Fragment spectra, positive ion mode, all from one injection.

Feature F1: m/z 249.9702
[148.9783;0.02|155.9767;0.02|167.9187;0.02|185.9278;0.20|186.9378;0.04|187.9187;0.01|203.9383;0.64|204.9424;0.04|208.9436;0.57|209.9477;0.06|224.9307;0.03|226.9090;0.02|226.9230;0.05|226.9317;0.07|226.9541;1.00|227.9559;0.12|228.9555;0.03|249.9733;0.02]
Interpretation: Reads as inorganic or metal-containing ion. Estimated probability 0.80. Observed at 8.0 min.

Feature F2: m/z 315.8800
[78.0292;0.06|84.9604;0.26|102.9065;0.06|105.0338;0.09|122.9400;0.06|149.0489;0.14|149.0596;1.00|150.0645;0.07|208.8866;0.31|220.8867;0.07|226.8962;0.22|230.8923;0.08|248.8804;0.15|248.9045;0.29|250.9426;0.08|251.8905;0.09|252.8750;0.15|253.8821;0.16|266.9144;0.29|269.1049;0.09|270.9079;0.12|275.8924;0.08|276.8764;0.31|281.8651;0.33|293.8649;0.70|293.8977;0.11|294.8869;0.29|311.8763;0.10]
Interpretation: Reads as inorganic or metal-containing ion. Estimated probability 0.80. Observed at 8.0 min.

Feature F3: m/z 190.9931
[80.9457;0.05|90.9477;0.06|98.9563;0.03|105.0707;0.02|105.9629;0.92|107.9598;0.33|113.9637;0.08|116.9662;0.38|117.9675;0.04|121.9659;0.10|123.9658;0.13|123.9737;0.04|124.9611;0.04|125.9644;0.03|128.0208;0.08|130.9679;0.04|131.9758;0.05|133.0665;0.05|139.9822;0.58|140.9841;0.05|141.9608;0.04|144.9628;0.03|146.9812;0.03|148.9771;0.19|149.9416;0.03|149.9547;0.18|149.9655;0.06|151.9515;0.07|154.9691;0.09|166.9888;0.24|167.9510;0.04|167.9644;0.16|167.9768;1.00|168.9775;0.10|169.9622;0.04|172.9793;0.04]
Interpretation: Reads as inorganic or metal-containing ion. Estimated probability 0.80. Observed at 8.0 min.

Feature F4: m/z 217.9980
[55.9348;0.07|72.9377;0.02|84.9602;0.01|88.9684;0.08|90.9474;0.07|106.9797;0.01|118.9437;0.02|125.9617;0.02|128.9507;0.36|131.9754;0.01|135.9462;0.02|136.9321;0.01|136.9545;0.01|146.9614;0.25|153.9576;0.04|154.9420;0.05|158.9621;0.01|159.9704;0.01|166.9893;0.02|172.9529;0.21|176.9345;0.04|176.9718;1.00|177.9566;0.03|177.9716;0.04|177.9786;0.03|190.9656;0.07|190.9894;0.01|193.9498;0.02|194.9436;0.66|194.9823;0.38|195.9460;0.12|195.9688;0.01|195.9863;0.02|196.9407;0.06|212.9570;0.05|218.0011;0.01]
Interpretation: Reads as inorganic or metal-containing ion. Estimated probability 0.80. Observed at 8.0 min.

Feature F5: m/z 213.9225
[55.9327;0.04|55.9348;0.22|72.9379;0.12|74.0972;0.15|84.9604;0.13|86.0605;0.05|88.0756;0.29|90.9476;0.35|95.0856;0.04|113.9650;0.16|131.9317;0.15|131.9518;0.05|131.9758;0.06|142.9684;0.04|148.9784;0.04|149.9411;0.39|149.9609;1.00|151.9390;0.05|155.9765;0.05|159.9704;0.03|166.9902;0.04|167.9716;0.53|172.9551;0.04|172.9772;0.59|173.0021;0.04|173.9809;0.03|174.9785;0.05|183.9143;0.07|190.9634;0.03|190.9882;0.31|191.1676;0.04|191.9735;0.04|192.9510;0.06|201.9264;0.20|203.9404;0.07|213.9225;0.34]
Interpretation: Reads as inorganic or metal-containing ion. Estimated probability 0.80. Observed at 8.0 min.

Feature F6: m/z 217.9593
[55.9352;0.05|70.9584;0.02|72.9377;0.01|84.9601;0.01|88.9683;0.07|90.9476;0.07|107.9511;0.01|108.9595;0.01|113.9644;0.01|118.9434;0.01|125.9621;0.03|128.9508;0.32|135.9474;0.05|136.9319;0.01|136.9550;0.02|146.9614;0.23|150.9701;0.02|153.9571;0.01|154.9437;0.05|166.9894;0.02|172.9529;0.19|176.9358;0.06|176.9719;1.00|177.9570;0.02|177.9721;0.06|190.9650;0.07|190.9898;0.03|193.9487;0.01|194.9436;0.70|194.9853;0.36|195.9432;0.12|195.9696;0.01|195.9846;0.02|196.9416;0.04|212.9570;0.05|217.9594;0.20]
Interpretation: Reads as inorganic or metal-containing ion. Estimated probability 0.80. Observed at 8.0 min.

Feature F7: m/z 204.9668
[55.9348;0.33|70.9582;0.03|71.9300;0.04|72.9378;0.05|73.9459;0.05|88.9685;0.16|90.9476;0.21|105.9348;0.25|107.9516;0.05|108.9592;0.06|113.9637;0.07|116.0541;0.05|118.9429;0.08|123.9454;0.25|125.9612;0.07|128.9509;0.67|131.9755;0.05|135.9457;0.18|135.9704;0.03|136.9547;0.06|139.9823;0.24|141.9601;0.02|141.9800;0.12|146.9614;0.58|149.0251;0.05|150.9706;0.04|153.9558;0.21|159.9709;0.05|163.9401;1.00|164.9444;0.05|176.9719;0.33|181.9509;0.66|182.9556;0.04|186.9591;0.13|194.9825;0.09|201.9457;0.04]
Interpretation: Reads as inorganic or metal-containing ion. Estimated probability 0.80. Observed at 8.1 min.

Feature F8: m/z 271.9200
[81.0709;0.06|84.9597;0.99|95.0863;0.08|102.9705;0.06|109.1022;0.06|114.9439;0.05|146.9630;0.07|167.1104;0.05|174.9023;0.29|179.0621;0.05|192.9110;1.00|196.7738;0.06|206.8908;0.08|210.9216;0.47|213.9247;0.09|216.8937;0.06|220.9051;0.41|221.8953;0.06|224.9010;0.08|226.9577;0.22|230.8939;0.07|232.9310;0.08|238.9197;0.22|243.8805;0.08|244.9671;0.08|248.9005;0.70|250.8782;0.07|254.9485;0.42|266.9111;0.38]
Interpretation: Reads as inorganic or metal-containing ion. Estimated probability 0.80. Observed at 8.1 min.

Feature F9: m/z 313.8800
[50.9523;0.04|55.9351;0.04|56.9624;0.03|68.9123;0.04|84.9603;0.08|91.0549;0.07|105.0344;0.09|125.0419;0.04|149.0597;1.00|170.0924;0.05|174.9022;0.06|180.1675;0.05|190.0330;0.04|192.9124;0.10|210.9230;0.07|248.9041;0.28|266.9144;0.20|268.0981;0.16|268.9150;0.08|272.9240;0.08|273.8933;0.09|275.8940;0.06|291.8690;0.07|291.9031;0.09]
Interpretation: Reads as inorganic or metal-containing ion. Estimated probability 0.80. Observed at 8.1 min.

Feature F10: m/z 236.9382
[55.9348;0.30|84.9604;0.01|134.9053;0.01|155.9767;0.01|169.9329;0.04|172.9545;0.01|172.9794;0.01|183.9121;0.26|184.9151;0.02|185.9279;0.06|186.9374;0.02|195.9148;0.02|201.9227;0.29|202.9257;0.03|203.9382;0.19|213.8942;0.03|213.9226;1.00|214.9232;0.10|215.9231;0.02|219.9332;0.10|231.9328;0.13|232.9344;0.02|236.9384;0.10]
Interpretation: Reads as inorganic or metal-containing ion. Estimated probability 0.80. Observed at 8.1 min.

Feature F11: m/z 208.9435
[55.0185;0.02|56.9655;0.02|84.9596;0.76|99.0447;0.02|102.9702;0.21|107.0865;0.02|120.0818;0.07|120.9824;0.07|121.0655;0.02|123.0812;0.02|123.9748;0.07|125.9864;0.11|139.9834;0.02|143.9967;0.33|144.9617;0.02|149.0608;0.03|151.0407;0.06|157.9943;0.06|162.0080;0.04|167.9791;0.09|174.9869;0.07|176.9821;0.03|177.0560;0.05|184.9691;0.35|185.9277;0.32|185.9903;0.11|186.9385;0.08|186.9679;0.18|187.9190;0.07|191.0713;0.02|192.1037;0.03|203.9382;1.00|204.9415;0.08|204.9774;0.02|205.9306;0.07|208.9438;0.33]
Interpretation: Reads as inorganic or metal-containing ion. Estimated probability 0.80. Observed at 8.2 min.

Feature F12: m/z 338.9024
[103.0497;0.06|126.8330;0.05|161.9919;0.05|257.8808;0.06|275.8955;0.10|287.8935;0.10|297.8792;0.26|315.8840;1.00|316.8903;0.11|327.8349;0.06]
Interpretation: Reads as inorganic or metal-containing ion. Estimated probability 0.80. Observed at 8.2 min.

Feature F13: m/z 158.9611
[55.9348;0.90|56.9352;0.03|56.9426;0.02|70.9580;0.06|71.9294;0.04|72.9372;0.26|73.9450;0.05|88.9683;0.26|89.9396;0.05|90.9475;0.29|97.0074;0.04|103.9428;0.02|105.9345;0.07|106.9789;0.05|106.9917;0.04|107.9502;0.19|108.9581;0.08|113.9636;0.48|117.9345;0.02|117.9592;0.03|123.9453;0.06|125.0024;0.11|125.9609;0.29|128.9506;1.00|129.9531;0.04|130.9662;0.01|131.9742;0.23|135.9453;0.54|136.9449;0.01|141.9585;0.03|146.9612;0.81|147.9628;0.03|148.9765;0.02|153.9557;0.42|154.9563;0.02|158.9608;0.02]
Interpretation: Reads as inorganic or metal-containing ion. Estimated probability 0.80. Observed at 8.2 min.

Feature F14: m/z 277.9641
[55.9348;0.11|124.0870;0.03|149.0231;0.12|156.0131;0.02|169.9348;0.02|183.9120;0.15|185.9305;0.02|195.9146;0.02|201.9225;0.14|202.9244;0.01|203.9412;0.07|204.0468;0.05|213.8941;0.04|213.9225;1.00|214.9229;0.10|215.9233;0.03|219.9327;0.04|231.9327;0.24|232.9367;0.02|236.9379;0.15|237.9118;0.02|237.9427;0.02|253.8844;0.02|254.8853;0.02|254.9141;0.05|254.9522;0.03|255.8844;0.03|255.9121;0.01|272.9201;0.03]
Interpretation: Reads as inorganic or metal-containing ion. Estimated probability 0.80. Observed at 8.2 min.

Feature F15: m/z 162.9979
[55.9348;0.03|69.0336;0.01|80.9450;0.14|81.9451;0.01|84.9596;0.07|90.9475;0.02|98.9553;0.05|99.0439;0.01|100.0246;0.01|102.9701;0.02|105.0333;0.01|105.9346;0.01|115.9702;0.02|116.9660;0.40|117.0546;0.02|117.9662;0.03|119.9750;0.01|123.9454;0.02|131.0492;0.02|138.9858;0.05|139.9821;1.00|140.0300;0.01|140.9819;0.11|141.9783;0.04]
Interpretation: Reads as inorganic or metal-containing ion. Estimated probability 0.80. Observed at 8.2 min.

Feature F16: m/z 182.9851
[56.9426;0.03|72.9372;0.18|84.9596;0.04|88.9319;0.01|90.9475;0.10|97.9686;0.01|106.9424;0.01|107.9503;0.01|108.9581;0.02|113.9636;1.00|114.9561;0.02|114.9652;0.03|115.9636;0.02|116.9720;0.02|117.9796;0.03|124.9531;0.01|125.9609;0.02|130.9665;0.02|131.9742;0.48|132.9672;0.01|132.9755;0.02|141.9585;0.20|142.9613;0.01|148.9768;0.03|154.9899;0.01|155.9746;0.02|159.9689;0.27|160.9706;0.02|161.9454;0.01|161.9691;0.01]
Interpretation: Reads as inorganic or metal-containing ion. Estimated probability 0.80. Observed at 8.3 min.

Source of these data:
Organism: Homo sapiens
Instrument: Q Exactive
Study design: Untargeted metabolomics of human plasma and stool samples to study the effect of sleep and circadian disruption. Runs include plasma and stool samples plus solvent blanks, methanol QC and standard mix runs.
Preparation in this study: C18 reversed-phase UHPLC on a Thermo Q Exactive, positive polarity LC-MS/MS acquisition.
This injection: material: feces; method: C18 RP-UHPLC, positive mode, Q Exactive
Project: ONR HumanStudy
